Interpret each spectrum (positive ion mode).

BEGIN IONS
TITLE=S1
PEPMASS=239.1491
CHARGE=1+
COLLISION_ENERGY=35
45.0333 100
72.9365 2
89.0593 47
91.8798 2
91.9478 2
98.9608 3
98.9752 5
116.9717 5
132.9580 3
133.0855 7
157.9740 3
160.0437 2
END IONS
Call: [M+H]+ of C10H22O6; probably pentaethylene glycol, OCCOCCOCCOCCOCCO or a near isomer. Likely class: Organooxygen compounds. tR 653 s.
Assigned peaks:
45.0333 = C2H5O+
89.0593 = C4H9O2+
133.0855 = C6H13O3+
Chance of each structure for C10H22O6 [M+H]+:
pentaethylene glycol, OCCOCCOCCOCCOCCO (48%)
not listed (52%)

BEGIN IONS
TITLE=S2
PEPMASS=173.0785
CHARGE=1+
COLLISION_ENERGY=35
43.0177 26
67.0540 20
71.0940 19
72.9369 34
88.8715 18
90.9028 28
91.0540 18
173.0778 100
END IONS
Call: Ion formula C6H14NaO4+; adduct and structure open. Another ion of the same compound would help confirm this. tR 654 s.

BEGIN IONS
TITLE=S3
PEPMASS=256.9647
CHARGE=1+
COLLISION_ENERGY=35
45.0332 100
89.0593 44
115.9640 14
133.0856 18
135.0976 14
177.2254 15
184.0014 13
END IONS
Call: Fragments with one fitting formula: 45.0332 C2H5O+. No formula scored well. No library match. tR 654 s.

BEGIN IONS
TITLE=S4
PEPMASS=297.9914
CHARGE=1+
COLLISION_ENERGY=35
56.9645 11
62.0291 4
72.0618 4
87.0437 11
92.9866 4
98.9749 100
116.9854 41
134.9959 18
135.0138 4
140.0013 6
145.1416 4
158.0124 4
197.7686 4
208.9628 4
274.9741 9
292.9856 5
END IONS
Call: Reads as inorganic or metal-containing ion. tR 654 s.

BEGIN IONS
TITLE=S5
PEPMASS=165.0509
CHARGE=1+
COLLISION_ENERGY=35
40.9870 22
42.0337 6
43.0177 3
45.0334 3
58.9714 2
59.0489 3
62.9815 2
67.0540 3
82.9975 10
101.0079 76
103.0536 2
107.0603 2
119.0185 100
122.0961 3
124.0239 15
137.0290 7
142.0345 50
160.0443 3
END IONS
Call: Probably not a sample metabolite as such: magnesium adduct ion, MgC6H9N2O2+. tR 654 s.

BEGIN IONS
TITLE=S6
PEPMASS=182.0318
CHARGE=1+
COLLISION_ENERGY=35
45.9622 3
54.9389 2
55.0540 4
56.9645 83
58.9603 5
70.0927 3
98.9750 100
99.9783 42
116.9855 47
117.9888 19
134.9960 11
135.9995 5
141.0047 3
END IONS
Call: Reads as inorganic or metal-containing ion. tR 655 s.

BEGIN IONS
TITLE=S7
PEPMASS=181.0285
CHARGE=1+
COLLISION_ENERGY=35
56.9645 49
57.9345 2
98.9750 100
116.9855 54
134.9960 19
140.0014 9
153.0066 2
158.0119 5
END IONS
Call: Reads as inorganic or metal-containing ion. tR 655 s.

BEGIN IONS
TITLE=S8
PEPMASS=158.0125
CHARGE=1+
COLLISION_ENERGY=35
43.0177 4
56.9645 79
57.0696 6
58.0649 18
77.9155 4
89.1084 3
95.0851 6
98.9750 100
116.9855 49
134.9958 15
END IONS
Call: Reads as inorganic or metal-containing ion. tR 656 s.

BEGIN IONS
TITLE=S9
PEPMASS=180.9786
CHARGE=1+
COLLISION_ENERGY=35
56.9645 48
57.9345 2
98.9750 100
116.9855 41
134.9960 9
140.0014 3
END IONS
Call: Reads as inorganic or metal-containing ion. The spectrum may be mixed. tR 656 s.

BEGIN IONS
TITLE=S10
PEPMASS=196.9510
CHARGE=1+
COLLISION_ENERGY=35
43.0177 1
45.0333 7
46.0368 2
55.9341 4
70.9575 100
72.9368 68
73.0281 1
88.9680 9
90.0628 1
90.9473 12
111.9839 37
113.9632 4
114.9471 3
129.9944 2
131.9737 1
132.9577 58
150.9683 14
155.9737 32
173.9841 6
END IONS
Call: Reads as inorganic or metal-containing ion. The spectrum may be mixed. tR 656 s.

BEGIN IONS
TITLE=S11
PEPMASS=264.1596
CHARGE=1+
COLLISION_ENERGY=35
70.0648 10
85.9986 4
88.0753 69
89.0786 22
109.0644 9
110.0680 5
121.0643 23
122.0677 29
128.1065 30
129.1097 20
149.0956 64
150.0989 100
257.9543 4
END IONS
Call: Ion C15H22NO3+, likely [M+H]+ of C15H21NO3; structure open. tR 656 s.
Assigned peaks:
70.0648 = C4H8N+
88.0753 = C4H10NO+
109.0644 = C7H9O+
121.0643 = C8H9O+
128.1065 = C7H14NO+
149.0956 = C10H13O+
Chance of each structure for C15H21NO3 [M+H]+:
1-(4-methoxyphenyl)-2-methyl-2-morpholin-4-ylpropan-1-one, COc1ccc(C(=O)C(C)(C)N2CCOCC2)cc1 (27%)
1-(3-methoxyphenyl)-2-methyl-2-morpholin-4-ylpropan-1-one, COc1cccc(C(=O)C(C)(C)N2CCOCC2)c1 (5%)
2-(4-methoxyphenyl)-2-methyl-1-morpholin-4-ylpropan-1-one, COc1ccc(C(C)(C)C(=O)N2CCOCC2)cc1 (4%)
not listed (64%)

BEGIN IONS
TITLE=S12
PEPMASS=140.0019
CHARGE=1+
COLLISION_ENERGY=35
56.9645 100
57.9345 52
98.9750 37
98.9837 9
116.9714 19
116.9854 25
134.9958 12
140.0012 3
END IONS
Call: Reads as inorganic or metal-containing ion. tR 656 s.

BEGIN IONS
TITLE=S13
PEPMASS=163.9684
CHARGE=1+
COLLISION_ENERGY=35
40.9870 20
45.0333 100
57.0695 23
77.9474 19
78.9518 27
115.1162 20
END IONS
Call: No formula scored well. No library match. tR 656 s.

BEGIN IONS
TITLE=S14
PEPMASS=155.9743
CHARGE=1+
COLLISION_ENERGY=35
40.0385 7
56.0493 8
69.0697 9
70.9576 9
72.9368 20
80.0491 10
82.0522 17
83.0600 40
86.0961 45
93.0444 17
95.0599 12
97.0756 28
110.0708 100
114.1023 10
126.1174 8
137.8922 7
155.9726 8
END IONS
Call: No formula scored well. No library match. tR 657 s.

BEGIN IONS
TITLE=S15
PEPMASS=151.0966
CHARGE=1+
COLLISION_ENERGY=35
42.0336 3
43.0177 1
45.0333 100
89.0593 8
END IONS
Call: Likely Triethylene glycol, OCCOCCOCCO (C6H14O4, [M+H]+). Likely class: Organooxygen compounds. tR 657 s.
Assigned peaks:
45.0333 = C2H5O+
89.0593 = C4H9O2+
Chance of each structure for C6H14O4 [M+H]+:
Triethylene glycol, OCCOCCOCCO (77%)
not listed (23%)

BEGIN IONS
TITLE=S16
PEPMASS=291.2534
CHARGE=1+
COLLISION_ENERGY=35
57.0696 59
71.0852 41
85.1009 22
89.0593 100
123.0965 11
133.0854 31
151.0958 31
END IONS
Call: [M+H]+ of C16H34O4; probably 2-[2-(2-decoxyethoxy)ethoxy]ethanol, CCCCCCCCCCOCCOCCOCCO or a near isomer. Likely class: Organooxygen compounds. tR 657 s.
Assigned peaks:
57.0696 = C4H9+
71.0852 = C5H11+
85.1009 = C6H13+
151.0958 = C6H15O4+
Chance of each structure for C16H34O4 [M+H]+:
2-[2-(2-decoxyethoxy)ethoxy]ethanol, CCCCCCCCCCOCCOCCOCCO (73%)
not listed (27%)

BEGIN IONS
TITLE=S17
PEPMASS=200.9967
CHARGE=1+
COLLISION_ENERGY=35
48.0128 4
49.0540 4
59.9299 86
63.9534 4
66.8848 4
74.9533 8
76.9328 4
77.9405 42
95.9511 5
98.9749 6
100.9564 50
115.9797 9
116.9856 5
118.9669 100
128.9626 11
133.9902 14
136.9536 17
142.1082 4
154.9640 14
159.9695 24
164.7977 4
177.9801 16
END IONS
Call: Reads as inorganic or metal-containing ion. tR 657 s.

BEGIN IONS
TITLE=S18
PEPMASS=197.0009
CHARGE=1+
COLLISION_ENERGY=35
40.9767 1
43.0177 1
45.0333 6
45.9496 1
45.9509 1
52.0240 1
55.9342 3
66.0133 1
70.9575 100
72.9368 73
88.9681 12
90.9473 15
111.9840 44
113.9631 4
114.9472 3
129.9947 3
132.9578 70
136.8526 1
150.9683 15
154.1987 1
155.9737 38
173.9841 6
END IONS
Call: Reads as inorganic or metal-containing ion. tR 658 s.

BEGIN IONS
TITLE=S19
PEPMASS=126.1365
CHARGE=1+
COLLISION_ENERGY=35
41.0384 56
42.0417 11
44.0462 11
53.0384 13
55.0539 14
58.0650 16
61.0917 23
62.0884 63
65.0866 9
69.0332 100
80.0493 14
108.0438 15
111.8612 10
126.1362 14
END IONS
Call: No formula scored well. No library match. tR 658 s.

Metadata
Species: Homo sapiens
MS platform: Thermo Orbitrap Fusion Lumos Tribrid
Study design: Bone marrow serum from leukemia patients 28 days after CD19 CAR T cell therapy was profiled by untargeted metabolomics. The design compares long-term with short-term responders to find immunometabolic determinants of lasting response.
Sample: clinical group: leukemia, long-term responder to CD19 CAR T therapy; method: HILIC positive; material: bone marrow serum; time: day 28 after CAR T infusion; treatment: CD19 CAR T cell therapy
Dataset: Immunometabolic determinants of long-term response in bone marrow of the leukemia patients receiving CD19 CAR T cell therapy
